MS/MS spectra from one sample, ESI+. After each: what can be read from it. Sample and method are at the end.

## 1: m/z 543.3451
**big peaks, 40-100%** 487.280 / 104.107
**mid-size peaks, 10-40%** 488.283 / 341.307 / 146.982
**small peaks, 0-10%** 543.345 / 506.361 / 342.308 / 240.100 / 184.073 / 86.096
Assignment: A weak lead: LPS 18:0, C24H48NO9P, [M+NH4]+. This ion alone may not settle the call. (p = 0.50). Retention time: 426 s.
Annotated peaks: 543.345: precursor; 487.280: C20H44N2O9P+ loss of C4H8; 341.307: C21H41O3+; 184.073: C5H15NO4P+; 104.107: C5H14NO+; 86.096: C5H12N+

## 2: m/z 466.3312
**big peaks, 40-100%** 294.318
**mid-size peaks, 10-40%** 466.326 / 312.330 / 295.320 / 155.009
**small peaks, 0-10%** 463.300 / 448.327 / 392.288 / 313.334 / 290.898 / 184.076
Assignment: Likely the lipid LPE O-18:1 (C23H48NO6P, [M+H]+). This scan alone may not settle the call. (p = 0.84). Retention time: 431 s.
Annotated peaks: 466.326: precursor; 294.318: C20H40N+ loss of C3H9O6P

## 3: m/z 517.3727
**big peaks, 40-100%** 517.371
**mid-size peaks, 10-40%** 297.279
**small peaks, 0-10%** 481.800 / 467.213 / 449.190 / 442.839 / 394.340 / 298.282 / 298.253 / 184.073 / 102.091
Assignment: Best ion formula, uncertain: C26H54NaO8+. This ion alone may not settle the call. (p = 0.70). Retention time: 432 s.
Annotated peaks: 517.371: precursor; 297.279: C19H37O2+

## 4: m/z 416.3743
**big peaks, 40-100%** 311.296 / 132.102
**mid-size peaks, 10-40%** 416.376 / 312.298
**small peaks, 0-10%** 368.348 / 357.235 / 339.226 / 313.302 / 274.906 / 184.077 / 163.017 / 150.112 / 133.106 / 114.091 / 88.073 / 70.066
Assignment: Tentatively CCCCCCCCCCCCCCCCCC(=O)OCCN(CCO)CCO or a related isomer (C24H49NO4, [M+H]+). (p = 0.62). Retention time: 446 s.
Chance of each structure for C24H49NO4 [M+H]+: CCCCCCCCCCCCCCCCCC(=O)OCCN(CCO)CCO 0.62; something else 0.38
Annotated peaks: 416.376: precursor; 311.296: C20H39O2+ loss of C4H11NO2; 150.112: C6H16NO3+; 132.102: C6H14NO2+; 114.091: C6H12NO+

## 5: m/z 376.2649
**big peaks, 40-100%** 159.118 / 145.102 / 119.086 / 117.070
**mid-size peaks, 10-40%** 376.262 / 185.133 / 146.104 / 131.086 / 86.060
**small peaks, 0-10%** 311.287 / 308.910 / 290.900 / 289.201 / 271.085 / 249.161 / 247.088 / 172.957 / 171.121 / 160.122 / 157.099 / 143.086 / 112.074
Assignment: C26H34NO+; most likely C26H33NO as [M+H]+. No structure assigned. (p = 0.87). Retention time: 449 s.
Annotated peaks: 376.262: precursor; 185.133: C14H17+ loss of C12H17NO; 159.118: C12H15+; 145.102: C11H13+; 143.086: C11H11+; 131.086: C10H11+; 119.086: C9H11+; 117.070: C9H9+; 86.060: C4H8NO+

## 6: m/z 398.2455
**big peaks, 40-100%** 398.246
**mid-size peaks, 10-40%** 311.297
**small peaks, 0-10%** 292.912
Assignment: Ion formula C26H33NNaO+; adduct and structure open. This ion alone may not settle the call. Retention time: 453 s.

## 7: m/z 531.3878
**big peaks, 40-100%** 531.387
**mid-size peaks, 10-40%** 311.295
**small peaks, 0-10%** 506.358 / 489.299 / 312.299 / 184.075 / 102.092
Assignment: C27H56NaO8+; most likely C27H56O8 as [M+Na]+. No structure assigned. This ion alone may not settle the call. (p = 0.70). Retention time: 458 s.
Annotated peaks: 531.387: precursor; 311.295: C20H39O2+

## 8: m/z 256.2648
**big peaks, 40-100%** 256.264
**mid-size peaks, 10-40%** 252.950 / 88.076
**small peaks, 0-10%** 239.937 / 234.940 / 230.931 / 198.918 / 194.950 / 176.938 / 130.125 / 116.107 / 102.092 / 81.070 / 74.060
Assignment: C16H34NO+; most likely C16H33NO as [M+H]+. No structure assigned. Retention time: 464 s.

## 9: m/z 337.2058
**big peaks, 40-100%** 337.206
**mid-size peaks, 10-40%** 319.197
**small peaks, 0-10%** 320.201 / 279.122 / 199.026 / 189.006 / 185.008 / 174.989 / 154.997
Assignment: C19H30ClN2O+; most likely C19H29ClN2O as [M+H]+. No structure assigned. This scan alone may not settle the call. (p = 0.72). Retention time: 480 s.
Chance of each structure for C19H29ClN2O [M+H]+: CN1CCN(CC(c2cccc(Cl)c2)C2(O)CCCCC2)CC1 0.37; something else 0.63
Annotated peaks: 337.206: precursor; 320.201: C19H29ClN2+•; 319.197: C19H28ClN2+ loss of H2O

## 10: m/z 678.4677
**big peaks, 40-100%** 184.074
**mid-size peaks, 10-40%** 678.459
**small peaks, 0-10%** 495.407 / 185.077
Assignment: C35H69NO9P+; most likely C35H68NO9P as [M+H]+. No structure assigned. Likely class: Glycerophospholipids. (p = 0.79). Retention time: 487 s.
Annotated peaks: 495.407: C30H55O5+ loss of C5H14NO4P; 184.074: C5H15NO4P+

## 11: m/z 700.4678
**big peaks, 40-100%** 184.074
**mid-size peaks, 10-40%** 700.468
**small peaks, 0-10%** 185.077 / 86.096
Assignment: Best ion formula, uncertain: C36H72KNO7P+. This ion alone may not settle the call. (p = 0.84). Retention time: 489 s.

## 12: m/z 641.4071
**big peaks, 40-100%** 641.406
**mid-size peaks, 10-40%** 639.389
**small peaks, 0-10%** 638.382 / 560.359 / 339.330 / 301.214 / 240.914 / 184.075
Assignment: Best ion formula, uncertain: C36H58NaO8+. This scan alone may not settle the call. Retention time: 505 s.

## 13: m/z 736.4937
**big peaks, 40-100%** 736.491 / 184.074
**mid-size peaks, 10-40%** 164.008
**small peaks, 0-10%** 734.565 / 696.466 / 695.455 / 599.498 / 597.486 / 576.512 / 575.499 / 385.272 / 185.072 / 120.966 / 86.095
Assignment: Best ion formula, uncertain: C41H71NO8P+. This scan alone may not settle the call. (p = 0.75). Retention time: 517 s.
Annotated peaks: 736.491: precursor; 696.466: C38H67NO8P+ loss of C3H4; 385.272: C18H42O6P+; 184.074: C5H15NO4P+

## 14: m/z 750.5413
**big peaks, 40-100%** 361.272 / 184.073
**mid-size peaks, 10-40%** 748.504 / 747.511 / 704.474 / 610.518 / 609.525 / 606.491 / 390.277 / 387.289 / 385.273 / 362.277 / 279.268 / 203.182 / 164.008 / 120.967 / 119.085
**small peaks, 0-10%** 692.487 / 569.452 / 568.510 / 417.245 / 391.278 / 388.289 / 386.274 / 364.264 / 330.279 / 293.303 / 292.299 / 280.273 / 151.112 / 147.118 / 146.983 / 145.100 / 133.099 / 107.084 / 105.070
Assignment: Ion formula C43H77NO7P+; adduct and structure open. Retention time: 522 s.

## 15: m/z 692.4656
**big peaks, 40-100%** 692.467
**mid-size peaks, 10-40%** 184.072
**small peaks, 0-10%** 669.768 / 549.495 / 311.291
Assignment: Best ion formula, uncertain: C39H67NO7P+. This scan alone may not settle the call. Retention time: 523 s.

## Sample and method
Sample origin: Mus musculus
Acquired on: impact
Preparation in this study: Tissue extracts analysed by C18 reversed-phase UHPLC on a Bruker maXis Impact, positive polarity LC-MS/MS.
Method: C18 RP-UHPLC positive maXis Impact
Treatment: Trichomonas colonization
Material: uterus
